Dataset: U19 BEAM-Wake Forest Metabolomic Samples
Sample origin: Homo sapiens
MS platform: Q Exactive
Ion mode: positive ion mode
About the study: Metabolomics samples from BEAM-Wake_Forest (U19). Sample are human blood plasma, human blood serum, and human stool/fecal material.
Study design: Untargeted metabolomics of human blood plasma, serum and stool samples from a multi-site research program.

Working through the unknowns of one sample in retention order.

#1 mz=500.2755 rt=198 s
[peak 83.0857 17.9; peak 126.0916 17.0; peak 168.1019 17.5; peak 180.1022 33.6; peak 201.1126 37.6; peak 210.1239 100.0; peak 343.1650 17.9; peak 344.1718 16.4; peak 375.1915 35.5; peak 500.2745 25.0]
Fragments with one fitting formula: 126.0916 C7H12NO+, 83.0857 C6H11+. Formula candidates: C27H38N3O6+ 0.39. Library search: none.

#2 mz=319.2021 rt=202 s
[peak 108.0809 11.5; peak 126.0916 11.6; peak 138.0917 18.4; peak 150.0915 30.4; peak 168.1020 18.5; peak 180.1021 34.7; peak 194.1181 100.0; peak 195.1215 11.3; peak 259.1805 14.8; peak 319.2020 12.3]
Neutral losses: C2H4O2 to 259.1805. Formula candidates: C18H27N2O3+ 0.71. If right, neutral C18H26N2O3, [M+H]+. Under C18H27N2O3+: peaks explained: 259.1805 C16H23N2O+, 194.1181 C11H16NO2+, 180.1021 C10H14NO2+, 168.1020 C9H14NO2+, 150.0915 C9H12NO+, 138.0917 C8H12NO+, 126.0916 C7H12NO+, 108.0809 C7H10N+. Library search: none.

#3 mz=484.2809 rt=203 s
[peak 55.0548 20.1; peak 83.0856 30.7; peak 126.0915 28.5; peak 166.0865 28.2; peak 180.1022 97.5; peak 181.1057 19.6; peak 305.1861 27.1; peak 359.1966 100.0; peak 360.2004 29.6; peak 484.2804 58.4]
Tentative composition C27H38N3O5+. Confidence 0.60.
Peaks:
  55.0548 = C4H7+
  83.0856 = C6H11+
  126.0915 = C7H12NO+
  166.0865 = C9H12NO2+
  180.1022 = C10H14NO2+
  305.1861 = C17H25N2O3+ (C10H13NO2 lost)
  359.1966 = C20H27N2O4+ (C7H11NO lost)
  484.2804 = C27H38N3O5+ (precursor)

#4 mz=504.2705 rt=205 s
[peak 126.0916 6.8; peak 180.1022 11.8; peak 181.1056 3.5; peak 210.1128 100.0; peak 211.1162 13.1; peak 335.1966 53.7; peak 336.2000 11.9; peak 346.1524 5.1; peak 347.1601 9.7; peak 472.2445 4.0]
Fragments with one fitting formula: 126.0916 C7H12NO+. Formula candidates: C26H38N3O7+ 0.22. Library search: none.

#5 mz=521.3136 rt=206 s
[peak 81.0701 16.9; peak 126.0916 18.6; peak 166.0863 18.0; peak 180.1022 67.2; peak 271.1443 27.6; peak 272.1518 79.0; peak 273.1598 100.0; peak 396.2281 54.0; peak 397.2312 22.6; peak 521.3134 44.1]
Fragments with one fitting formula: 126.0916 C7H12NO+, 81.0701 C6H9+. Formula: undetermined. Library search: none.

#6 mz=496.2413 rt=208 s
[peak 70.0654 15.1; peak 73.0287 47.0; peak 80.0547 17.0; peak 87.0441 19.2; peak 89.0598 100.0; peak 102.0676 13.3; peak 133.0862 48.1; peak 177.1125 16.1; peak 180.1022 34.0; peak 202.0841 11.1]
Fragments with one fitting formula: 133.0862 C6H13O3+, 89.0598 C4H9O2+, 87.0441 C4H7O2+, 73.0287 C3H5O2+, 70.0654 C4H8N+. Often a marker: 133.0862 (polyethylene glycol unit), 89.0598 (polyethylene glycol unit), 70.0654 (proline immonium); isomers are possible. Formula: undetermined. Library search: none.

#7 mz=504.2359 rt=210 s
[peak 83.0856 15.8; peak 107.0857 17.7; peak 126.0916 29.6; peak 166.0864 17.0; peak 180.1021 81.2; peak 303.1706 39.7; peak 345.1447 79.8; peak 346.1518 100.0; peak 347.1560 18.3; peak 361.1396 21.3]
Fragments with one fitting formula: 126.0916 C7H12NO+, 107.0857 C8H11+, 83.0856 C6H11+. Formula: undetermined. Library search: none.

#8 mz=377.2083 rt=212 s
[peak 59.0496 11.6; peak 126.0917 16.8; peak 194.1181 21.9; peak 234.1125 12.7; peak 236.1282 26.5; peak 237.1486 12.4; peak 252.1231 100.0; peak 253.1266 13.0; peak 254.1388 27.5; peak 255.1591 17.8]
Fragments with one fitting formula: 126.0917 C7H12NO+, 59.0496 C3H7O+. Formula candidates: C20H29N2O5+ 0.09. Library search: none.

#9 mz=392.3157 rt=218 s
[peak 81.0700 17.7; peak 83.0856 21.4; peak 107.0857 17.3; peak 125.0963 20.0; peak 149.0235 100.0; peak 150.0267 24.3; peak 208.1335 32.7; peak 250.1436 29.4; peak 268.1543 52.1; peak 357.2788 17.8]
Tentative composition C24H42NO3+. Confidence 0.87.
Peaks:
  81.0700 = C6H9+
  83.0856 = C6H11+
  107.0857 = C8H11+
  125.0963 = C8H13O+
  149.0235 = C8H5O3+
  208.1335 = C12H18NO2+ (C12H24O lost)
  250.1436 = C14H20NO3+ (C10H22 lost)
  357.2788 = C24H37O2+ (H2O + NH3 lost)

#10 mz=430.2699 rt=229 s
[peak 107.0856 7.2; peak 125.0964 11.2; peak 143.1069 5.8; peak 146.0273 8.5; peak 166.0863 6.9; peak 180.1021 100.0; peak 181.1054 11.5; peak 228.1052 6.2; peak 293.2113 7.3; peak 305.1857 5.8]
Fragments with one fitting formula: 143.1069 C8H15O2+, 125.0964 C8H13O+, 107.0856 C8H11+. Formula candidates: C24H36N3O4+ 0.43. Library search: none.

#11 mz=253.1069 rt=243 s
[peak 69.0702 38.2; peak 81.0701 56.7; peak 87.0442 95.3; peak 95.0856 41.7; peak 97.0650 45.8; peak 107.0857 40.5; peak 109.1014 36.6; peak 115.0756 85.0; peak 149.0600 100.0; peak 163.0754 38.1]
Tentative composition C13H17O5+. Confidence 0.88.
Peaks:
  69.0702 = C5H9+ (C8H8O5 lost)
  81.0701 = C6H9+ (C7H8O5 lost)
  87.0442 = C4H7O2+ (C9H10O3 lost)
  95.0856 = C7H11+ (C6H6O5 lost)
  97.0650 = C6H9O+ (C7H8O4 lost)
  107.0857 = C8H11+ (C5H6O5 lost)
  109.1014 = C8H13+ (C5H4O5 lost)
  115.0756 = C6H11O2+ (C7H6O3 lost)
  149.0600 = C9H9O2+ (C4H8O3 lost)
  163.0754 = C10H11O2+ (C3H6O3 lost)

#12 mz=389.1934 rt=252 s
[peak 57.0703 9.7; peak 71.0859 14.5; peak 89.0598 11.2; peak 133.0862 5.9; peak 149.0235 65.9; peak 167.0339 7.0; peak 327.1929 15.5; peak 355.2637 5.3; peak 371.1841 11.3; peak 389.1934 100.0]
Tentative composition C20H30NaO6+. Confidence 0.89.
Peaks:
  57.0703 = C4H9+
  71.0859 = C5H11+
  89.0598 = C4H9O2+
  133.0862 = C6H13O3+
  149.0235 = C8H5O3+
  167.0339 = C8H7O4+
  327.1929 = C19H28NaO3+ (CH2O3 lost)
  371.1841 = C20H28NaO5+ (H2O lost)
  389.1934 = C20H30NaO6+ (precursor)

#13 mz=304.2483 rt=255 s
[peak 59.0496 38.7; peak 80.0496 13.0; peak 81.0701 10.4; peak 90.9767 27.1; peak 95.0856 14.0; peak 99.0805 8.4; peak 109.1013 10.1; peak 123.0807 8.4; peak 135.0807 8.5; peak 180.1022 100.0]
Fragments with one fitting formula: 99.0805 C6H11O+, 95.0856 C7H11+, 81.0701 C6H9+, 80.0496 C5H6N+, 59.0496 C3H7O+. Formula: undetermined. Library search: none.

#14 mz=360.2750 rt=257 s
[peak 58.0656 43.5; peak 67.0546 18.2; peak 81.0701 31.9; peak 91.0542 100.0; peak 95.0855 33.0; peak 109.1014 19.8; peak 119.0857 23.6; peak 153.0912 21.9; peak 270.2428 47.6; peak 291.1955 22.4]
Tentative composition C19H38NO5+. Confidence 0.58.
Peaks:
  67.0546 = C5H7+
  81.0701 = C6H9+
  91.0542 = C7H7+
  95.0855 = C7H11+
  109.1014 = C8H13+
  119.0857 = C9H11+
  153.0912 = C9H13O2+
  270.2428 = C16H32NO2+ (C3H6O3 lost)

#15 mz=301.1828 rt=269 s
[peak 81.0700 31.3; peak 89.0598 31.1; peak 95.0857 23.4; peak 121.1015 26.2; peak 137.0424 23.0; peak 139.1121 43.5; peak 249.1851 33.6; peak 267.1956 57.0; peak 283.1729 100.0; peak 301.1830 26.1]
Neutral losses: H2O to 283.1729, H2S to 267.1956. Fragments with one fitting formula: 139.1121 C9H15O+, 121.1015 C9H13+, 95.0857 C7H11+, 89.0598 C4H9O2+, 81.0700 C6H9+. Often a marker: 89.0598 (polyethylene glycol unit); isomers are possible. Formula: undetermined. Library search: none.

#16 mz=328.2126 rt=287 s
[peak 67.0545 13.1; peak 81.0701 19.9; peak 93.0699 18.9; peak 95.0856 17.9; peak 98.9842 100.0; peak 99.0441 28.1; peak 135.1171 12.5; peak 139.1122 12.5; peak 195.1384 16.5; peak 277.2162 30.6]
Fragments with one fitting formula: 139.1122 C9H15O+, 135.1171 C10H15+, 99.0441 C5H7O2+, 95.0856 C7H11+, 93.0699 C7H9+, 81.0701 C6H9+, 67.0545 C5H7+. Formula: undetermined. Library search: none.

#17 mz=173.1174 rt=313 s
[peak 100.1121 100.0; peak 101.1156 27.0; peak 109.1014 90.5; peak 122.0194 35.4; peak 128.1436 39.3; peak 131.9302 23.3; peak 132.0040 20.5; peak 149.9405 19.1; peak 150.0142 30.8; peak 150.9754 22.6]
Ion C9H17O3+, likely [M+H]+ of C9H16O3; structure open. Some main peaks are unassigned, so the spectrum may be mixed.

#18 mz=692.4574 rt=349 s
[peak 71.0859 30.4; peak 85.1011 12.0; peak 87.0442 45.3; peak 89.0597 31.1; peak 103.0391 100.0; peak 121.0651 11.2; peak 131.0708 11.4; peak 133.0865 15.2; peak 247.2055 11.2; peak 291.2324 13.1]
Tentatively CCCCCCCCCc1ccc(OCCOCCOCCOCCOCCOCCOCCOCCOCCOCC(=O)O)cc1 or a related isomer (C35H62O12, [M+NH4]+). Confidence 0.53.
Peaks:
  71.0859 = C5H11+
  85.1011 = C6H13+
  87.0442 = C4H7O2+
  89.0597 = C4H9O2+
  103.0391 = C4H7O3+
  121.0651 = C8H9O+
  131.0708 = C6H11O3+
  133.0865 = C6H13O3+
  247.2055 = C17H27O+
  291.2324 = C19H31O2+
Ranked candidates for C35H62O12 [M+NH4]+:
  CCCCCCCCCc1ccc(OCCOCCOCCOCCOCCOCCOCCOCCOCCOCC(=O)O)cc1: 42%
  CCC(C)CCC(CC)c1ccc(OCCOCCOCCOCCOCCOCCOCCOCCOCCOCC(=O)O)cc1: 6%
  not listed: 52%

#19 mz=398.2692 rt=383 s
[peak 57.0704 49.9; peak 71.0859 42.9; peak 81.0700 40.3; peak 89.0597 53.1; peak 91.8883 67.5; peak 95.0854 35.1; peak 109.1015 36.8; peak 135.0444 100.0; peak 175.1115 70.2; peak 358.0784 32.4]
Tentative composition C25H36NO3+. Confidence 0.64.
Peaks:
  57.0704 = C4H9+
  71.0859 = C5H11+
  81.0700 = C6H9+
  95.0854 = C7H11+
  109.1015 = C8H13+
  135.0444 = C8H7O2+
  175.1115 = C12H15O+

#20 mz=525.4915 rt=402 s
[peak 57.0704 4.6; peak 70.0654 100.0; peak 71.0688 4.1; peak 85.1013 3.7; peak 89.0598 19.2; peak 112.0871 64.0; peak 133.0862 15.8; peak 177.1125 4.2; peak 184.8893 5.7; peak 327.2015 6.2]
Fragments with one fitting formula: 133.0862 C6H13O3+, 112.0871 C5H10N3+, 89.0598 C4H9O2+, 70.0654 C4H8N+. Often a marker: 133.0862 (polyethylene glycol unit), 89.0598 (polyethylene glycol unit), 70.0654 (proline immonium); isomers are possible. Formula: undetermined. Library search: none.

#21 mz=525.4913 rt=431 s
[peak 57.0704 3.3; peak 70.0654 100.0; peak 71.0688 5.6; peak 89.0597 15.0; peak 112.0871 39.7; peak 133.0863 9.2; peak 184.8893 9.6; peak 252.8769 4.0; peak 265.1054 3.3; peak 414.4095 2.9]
Fragments with one fitting formula: 133.0863 C6H13O3+, 112.0871 C5H10N3+, 89.0597 C4H9O2+, 70.0654 C4H8N+. Often a marker: 70.0654 (proline immonium); isomers are possible. Formula: undetermined. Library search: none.
